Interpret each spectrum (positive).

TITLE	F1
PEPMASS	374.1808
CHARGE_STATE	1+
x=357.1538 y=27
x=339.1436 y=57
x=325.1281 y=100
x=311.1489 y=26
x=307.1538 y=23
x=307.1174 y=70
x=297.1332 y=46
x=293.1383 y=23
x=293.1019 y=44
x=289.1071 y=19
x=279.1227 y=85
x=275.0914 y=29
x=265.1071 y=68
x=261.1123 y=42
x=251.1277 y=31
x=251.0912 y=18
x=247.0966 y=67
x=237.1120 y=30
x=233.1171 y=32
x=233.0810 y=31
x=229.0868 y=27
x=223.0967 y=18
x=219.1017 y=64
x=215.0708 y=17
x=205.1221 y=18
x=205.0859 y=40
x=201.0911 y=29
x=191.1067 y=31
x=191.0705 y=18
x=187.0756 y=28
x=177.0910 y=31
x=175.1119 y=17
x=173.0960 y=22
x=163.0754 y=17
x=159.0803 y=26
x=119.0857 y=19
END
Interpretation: Mass differences fit H2O + NH3 to 339.1436. Peaks explained: 297.1332 C15H21O6+, 293.1019 C15H17O6+, 279.1227 C15H19O5+, 265.1071 C14H17O5+, 261.1123 C15H17O4+, 247.0966 C14H15O4+. C17H28NO8+; most likely C17H24O8 as [M+NH4]+. No structure assigned. Elutes at 410 s.

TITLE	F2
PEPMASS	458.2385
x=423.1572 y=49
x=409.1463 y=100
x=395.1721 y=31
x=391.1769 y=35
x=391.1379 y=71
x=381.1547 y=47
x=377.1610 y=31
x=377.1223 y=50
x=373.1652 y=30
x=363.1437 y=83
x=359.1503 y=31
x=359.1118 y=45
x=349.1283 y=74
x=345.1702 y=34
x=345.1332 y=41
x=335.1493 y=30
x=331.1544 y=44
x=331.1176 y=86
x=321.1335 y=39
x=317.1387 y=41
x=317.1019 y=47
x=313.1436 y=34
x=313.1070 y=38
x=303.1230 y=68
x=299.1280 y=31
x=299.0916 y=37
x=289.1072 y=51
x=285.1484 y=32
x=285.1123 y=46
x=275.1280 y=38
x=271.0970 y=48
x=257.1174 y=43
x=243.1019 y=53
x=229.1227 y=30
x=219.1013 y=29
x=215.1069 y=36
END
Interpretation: Peaks explained: 381.1547 C19H25O8+, 345.1332 C19H21O6+, 331.1544 C19H23O5+, 243.1019 C15H15O3+. C22H36NO9+; most likely C22H32O9 as [M+NH4]+. No structure assigned. Some main peaks are unassigned, so the spectrum may be mixed. Elutes at 442 s.

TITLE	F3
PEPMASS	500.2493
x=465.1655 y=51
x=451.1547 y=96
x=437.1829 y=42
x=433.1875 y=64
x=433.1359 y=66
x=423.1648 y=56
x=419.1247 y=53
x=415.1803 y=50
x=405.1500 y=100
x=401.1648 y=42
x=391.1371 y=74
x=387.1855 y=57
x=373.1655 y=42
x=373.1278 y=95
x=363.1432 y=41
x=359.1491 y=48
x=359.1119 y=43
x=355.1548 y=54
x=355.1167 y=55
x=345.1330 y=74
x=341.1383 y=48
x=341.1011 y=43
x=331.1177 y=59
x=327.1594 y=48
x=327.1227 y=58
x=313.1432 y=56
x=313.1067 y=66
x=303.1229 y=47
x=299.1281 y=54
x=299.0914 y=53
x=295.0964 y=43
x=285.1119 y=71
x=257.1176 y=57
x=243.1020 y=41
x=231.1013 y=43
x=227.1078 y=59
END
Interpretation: Ion formula probably C24H38NO10+. Another ion of the same compound would help confirm this. Some main peaks are unassigned, so the spectrum may be mixed. Elutes at 443 s.

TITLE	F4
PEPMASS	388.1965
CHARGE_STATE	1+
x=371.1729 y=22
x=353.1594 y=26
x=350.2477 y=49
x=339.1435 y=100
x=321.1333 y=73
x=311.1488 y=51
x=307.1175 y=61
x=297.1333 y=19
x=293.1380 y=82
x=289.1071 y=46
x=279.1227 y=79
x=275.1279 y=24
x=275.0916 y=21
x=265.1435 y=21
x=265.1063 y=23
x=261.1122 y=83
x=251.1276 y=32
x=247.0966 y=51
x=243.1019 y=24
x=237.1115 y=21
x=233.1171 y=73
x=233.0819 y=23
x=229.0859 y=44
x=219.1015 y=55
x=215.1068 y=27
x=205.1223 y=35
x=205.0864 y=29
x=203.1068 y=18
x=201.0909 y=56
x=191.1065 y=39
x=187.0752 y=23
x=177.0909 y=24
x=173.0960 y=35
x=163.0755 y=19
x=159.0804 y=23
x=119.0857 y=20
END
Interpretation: Mass differences fit H2O + NH3 to 353.1594, C3H9NO2 to 297.1333. Fragments: 321.1333 C17H21O6+, 307.1175 C16H19O6+, 279.1227 C15H19O5+, 261.1122 C15H17O4+. C18H30NO8+; most likely C18H26O8 as [M+NH4]+. No structure assigned. Elutes at 475 s.

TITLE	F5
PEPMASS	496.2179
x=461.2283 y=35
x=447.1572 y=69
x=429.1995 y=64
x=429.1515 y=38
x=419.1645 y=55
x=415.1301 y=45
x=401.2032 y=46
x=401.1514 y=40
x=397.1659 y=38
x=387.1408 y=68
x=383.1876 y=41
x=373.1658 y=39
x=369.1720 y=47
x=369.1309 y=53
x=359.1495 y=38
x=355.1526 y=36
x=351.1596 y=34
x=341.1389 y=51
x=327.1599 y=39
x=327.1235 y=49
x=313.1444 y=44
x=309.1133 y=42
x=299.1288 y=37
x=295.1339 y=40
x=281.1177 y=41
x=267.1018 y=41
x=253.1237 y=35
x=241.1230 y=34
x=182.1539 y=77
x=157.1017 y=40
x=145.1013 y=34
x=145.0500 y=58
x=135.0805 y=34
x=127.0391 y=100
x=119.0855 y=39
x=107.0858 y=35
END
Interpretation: The ion is C24H34NO10+. A better scan would help confirm this. Elutes at 501 s.

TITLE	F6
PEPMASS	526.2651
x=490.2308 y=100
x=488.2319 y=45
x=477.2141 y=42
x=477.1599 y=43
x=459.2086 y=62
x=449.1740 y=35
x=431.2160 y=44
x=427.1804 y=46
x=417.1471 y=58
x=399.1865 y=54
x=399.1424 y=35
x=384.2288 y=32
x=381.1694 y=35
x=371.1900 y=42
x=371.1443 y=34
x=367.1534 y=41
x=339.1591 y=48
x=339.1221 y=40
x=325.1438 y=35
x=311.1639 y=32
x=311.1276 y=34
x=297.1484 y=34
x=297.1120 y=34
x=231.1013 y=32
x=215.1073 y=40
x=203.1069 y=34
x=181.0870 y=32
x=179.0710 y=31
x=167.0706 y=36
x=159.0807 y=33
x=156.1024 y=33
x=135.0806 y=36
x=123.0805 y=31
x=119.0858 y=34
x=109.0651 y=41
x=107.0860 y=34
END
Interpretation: The ion is C26H40NO10+. A better scan would help confirm this. Elutes at 523 s.

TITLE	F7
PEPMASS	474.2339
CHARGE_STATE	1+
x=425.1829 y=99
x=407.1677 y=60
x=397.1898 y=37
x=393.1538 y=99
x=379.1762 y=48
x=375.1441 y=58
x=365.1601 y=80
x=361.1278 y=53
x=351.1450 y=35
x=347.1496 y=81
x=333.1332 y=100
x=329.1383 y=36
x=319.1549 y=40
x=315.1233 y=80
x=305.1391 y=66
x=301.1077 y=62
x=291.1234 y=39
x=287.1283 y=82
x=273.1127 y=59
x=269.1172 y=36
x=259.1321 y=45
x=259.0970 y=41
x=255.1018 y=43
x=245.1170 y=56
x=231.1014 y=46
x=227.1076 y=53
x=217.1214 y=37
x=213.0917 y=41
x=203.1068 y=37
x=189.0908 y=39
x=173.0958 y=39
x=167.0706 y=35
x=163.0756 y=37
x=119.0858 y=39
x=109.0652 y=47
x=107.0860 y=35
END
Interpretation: Fragments: 425.1829 C21H29O9+, 347.1496 C19H23O6+. Ion formula probably C22H36NO10+. Elutes at 542 s.

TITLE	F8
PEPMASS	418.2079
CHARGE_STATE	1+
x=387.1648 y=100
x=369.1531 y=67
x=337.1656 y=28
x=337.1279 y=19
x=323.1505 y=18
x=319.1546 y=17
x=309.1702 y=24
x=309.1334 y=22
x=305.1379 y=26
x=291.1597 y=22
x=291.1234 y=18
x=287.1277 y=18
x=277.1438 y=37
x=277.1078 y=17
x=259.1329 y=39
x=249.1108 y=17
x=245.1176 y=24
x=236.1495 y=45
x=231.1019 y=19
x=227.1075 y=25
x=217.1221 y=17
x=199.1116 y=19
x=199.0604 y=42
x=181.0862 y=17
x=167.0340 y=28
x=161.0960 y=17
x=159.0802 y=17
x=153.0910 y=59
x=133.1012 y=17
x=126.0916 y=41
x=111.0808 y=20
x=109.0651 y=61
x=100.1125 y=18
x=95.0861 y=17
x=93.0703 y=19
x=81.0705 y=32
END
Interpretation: Low-mass fragments fit 133.1012 C10H13+, 126.0916 C7H12NO+, 111.0808 C7H11O+, 109.0651 C7H9O+, 100.1125 C6H14N+, 95.0861 C7H11+, 93.0703 C7H9+, 81.0705 C6H9+. Elutes at 549 s.

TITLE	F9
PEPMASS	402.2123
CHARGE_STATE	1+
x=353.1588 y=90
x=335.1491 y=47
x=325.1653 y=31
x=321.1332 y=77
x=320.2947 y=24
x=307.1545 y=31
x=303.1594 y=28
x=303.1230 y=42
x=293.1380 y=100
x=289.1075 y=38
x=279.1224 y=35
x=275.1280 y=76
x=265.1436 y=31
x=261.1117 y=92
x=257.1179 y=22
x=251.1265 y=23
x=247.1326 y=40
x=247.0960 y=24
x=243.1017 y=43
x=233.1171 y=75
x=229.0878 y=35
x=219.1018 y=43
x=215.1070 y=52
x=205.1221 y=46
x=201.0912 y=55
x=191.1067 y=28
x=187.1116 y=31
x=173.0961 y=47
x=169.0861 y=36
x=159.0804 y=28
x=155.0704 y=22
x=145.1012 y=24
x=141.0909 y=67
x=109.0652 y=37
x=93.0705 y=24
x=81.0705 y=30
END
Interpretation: Peaks explained: 321.1332 C17H21O6+, 275.1280 C16H19O4+. C19H32NO8+; most likely C19H28O8 as [M+NH4]+. No structure assigned. Elutes at 551 s.

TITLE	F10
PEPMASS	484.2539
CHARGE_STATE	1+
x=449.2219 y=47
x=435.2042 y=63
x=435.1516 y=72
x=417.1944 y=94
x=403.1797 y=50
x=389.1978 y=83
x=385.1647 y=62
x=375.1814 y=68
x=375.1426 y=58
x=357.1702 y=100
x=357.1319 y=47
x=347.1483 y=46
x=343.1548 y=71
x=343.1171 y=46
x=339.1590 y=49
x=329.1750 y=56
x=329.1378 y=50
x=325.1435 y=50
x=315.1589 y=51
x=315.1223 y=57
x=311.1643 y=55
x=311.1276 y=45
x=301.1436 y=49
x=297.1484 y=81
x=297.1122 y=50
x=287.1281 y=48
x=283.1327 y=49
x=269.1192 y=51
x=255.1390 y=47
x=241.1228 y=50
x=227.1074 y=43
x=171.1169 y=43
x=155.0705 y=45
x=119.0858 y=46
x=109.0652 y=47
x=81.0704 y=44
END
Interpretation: Ion formula probably C24H38NO9+. A better scan would help confirm this. Elutes at 553 s.

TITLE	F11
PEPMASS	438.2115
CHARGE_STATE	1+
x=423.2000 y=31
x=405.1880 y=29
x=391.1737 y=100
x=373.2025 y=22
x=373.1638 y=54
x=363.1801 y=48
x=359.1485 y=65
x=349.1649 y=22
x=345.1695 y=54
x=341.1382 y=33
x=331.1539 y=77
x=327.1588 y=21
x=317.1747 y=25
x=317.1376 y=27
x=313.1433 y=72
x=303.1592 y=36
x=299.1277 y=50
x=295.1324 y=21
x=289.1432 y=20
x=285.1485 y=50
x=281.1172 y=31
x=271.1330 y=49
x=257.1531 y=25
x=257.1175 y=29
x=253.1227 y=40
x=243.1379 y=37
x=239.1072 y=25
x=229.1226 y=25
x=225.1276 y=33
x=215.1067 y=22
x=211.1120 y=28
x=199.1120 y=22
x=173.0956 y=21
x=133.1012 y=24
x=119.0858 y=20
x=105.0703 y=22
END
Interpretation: Mass differences fit C2H5NO2 to 363.1801. Low-mass fragments fit 133.1012 C10H13+, 119.0858 C9H11+, 105.0703 C8H9+. Elutes at 568 s.

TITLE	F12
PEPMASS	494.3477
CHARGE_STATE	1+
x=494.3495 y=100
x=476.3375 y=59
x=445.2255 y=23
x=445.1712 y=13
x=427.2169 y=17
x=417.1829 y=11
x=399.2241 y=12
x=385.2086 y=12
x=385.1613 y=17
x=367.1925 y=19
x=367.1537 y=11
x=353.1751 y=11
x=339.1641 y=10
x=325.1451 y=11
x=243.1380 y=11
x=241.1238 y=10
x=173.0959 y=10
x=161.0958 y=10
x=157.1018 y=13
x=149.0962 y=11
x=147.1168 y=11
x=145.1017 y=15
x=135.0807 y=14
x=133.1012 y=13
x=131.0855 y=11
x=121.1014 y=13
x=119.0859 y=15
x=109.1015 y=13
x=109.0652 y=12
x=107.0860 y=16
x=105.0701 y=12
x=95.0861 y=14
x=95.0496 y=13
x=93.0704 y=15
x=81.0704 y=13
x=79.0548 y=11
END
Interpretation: Mass differences fit H2O to 476.3375. Peaks explained: 476.3375 C28H46NO5+, 145.1017 C11H13+, 119.0859 C9H11+, 107.0860 C8H11+. Ion formula probably C28H48NO6+. Elutes at 580 s.

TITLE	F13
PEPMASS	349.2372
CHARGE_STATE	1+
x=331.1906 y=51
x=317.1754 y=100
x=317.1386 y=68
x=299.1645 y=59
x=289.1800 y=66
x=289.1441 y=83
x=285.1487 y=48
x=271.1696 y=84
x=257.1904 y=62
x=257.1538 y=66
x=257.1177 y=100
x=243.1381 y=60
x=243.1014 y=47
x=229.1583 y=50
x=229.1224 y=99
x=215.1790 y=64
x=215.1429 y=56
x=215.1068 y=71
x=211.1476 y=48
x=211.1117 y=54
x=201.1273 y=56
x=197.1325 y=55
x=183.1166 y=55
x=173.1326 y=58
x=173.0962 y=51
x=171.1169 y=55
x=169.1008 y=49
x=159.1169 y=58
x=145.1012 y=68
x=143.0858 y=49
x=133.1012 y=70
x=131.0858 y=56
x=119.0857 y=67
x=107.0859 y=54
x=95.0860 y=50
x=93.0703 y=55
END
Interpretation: Assigned ions: 289.1800 C18H25O3+, 271.1696 C18H23O2+, 257.1904 C18H25O+, 145.1012 C11H13+, 133.1012 C10H13+, 119.0857 C9H11+. C21H33O4+; most likely C21H32O4 as [M+H]+. No structure assigned. Elutes at 585 s.

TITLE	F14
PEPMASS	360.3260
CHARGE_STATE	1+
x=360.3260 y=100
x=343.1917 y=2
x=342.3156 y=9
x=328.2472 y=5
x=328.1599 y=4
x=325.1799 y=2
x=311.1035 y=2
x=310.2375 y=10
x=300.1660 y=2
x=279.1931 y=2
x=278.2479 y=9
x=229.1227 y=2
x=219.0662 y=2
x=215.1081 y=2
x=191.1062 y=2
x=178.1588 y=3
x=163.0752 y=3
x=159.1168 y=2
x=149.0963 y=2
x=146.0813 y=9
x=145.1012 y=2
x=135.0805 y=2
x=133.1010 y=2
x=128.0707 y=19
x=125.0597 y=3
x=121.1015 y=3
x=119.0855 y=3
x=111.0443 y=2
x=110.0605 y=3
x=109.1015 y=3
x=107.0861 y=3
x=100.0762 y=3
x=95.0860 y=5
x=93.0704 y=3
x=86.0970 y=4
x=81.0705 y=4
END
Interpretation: Mass differences fit H2O to 342.3156. The ion is C24H42NO+. A better scan would help confirm this. Elutes at 586 s.

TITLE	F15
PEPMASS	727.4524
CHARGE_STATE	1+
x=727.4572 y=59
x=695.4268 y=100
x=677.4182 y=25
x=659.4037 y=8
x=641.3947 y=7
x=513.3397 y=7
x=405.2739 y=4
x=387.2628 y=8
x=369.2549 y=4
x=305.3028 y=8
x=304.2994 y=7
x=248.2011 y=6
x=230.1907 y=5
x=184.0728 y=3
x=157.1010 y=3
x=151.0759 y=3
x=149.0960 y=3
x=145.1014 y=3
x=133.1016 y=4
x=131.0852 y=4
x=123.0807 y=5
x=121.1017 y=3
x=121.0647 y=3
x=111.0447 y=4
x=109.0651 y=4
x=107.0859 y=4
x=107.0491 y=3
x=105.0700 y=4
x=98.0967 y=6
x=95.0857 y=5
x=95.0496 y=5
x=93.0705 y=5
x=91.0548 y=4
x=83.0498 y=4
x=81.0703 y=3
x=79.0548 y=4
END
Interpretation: Low-mass fragments fit 98.0967 C6H12N+, 95.0857 C7H11+, 93.0705 C7H9+. Elutes at 589 s.

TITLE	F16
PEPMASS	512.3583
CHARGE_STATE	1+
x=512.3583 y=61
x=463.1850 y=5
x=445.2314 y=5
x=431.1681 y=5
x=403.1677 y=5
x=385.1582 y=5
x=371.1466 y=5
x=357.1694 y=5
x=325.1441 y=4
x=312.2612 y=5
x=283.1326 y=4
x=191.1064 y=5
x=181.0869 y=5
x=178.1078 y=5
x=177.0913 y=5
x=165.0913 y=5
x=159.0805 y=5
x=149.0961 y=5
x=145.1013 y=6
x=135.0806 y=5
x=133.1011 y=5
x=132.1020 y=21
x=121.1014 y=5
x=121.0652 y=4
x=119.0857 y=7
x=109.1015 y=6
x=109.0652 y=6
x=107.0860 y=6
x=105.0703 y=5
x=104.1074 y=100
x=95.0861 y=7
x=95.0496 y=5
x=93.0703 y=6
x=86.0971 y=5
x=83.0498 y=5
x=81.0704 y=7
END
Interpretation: Fragments: 132.1020 C6H14NO2+, 104.1074 C5H14NO+. [M+H]+ of C28H49NO7; a weak lead is LDGCC 18:3, CCC=CCC=CCC=CCCCCCCCC(=O)OCC(O)COC(OCC[N+](C)(C)C)C(=O)[O-] or something close to it. Elutes at 590 s.
Possible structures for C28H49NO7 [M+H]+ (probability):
  LDGCC 18:3, CCC=CCC=CCC=CCCCCCCCC(=O)OCC(O)COC(OCC[N+](C)(C)C)C(=O)[O-]: 0.70
  other: 0.30

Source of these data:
Source given for the study: environmental samples
Acquired on: Q Exactive
Setting: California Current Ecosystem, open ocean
Extract: solid-phase extraction, PPL cartridge
Material: seawater dissolved organic matter
Study: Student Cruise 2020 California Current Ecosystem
Keywords: DOM, Ocean, CCE
